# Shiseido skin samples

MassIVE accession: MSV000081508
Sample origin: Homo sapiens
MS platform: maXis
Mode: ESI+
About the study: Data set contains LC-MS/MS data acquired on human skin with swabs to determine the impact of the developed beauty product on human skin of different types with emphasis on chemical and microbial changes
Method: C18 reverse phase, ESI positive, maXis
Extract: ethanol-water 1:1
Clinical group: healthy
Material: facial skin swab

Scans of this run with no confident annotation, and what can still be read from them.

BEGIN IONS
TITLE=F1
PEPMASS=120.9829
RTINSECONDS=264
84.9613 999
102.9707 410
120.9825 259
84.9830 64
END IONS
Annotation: Likely inorganic or metal-containing ion. A better scan would help confirm this.

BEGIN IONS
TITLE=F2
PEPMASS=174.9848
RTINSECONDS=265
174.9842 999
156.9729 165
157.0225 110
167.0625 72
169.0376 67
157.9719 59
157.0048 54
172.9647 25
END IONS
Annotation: Likely inorganic or metal-containing ion. A better scan would help confirm this.

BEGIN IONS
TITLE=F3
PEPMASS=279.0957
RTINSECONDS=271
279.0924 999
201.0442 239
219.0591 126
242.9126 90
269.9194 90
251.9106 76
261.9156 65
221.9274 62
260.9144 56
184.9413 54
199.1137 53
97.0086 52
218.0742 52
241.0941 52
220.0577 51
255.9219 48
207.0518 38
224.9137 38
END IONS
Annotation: Composition C18H16OP+; not identified further. A better scan would help confirm this.

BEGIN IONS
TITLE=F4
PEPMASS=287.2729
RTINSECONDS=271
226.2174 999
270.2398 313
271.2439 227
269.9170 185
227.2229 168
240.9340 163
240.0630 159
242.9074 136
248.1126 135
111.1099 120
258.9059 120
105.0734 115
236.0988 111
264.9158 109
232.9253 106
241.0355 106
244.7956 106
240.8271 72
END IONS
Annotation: Ion formula probably C16H35N2O2+. A better scan would help confirm this. Some main peaks are unassigned, so the spectrum may be mixed.

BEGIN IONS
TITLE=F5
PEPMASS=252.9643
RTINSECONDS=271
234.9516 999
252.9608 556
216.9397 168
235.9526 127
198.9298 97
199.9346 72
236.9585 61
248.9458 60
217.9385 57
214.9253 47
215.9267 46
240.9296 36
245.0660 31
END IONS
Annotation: Likely inorganic or metal-containing ion.

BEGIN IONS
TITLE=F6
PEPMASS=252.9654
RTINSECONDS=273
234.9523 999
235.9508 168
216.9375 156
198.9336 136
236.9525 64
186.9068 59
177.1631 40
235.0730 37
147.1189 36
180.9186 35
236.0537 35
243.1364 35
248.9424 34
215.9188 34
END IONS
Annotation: Likely inorganic or metal-containing ion.

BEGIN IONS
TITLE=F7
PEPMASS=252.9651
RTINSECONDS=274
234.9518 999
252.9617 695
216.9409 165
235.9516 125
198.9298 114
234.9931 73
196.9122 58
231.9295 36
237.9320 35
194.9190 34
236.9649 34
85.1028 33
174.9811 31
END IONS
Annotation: Likely inorganic or metal-containing ion.

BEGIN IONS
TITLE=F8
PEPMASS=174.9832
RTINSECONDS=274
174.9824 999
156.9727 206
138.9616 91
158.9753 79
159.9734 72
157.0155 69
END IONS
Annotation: Likely inorganic or metal-containing ion.

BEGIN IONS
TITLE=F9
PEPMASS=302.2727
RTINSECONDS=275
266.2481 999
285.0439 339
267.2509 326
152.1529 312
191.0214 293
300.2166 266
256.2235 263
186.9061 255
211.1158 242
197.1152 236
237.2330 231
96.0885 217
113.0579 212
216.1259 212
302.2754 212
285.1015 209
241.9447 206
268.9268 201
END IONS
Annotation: Ion formula probably C17H36NO3+. A better scan would help confirm this. Some main peaks are unassigned, so the spectrum may be mixed.

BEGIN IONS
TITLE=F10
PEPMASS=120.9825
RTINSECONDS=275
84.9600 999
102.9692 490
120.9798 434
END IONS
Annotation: Likely inorganic or metal-containing ion. A better scan would help confirm this.

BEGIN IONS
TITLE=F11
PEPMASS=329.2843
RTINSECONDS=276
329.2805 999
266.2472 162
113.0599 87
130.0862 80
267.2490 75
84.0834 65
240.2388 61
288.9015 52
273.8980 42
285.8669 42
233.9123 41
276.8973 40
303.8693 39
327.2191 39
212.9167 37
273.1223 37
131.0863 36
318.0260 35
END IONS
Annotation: Ion formula probably C18H37N2O3+. A better scan would help confirm this.

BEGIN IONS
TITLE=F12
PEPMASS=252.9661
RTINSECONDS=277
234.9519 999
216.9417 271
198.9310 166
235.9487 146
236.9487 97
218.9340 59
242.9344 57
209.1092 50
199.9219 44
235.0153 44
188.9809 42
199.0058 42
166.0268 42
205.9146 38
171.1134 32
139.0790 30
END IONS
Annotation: Likely inorganic or metal-containing ion.

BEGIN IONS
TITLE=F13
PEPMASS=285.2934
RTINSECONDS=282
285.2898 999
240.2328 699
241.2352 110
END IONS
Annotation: Ion formula probably C17H37N2O+. A better scan would help confirm this.
Candidates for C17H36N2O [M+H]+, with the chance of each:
- N-[3-(Dimethylamino)propyl]dodecanamide, CCCCCCCCCCCC(=O)NCCCN(C)C (0.08)
- N-[2-(dimethylamino)ethyl]tridecanamide, CCCCCCCCCCCCC(=O)NCCN(C)C (0.03)
- other (0.89)
Peak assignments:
- m/z 285.2898 C17H37N2O+ (precursor)
- m/z 240.2328 C15H30NO+ loss of C2H7N

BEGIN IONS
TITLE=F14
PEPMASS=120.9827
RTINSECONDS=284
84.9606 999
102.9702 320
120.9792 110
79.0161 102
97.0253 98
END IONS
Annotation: Likely inorganic or metal-containing ion. A better scan would help confirm this.

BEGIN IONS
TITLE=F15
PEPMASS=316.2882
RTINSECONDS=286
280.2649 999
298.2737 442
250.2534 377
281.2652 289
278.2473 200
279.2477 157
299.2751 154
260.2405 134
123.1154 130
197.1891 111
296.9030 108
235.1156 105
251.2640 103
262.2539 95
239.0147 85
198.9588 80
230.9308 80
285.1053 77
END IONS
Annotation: Ion formula probably C18H38NO3+. A better scan would help confirm this.
Candidates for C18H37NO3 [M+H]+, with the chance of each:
- Prosopine, CC(O)CCCCCCCCCCC1CCC(O)C(CO)N1 (0.24)
- other (0.76)
Peak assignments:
- m/z 298.2737 C18H36NO2+ loss of H2O
- m/z 280.2649 C18H34NO+ loss of 2 H2O
- m/z 262.2539 C18H32N+ loss of 3 H2O
- m/z 250.2534 C17H32N+ loss of CH6O3
- m/z 197.1891 C13H25O+ loss of C5H13NO2
- m/z 123.1154 C9H15+ loss of C9H23NO3
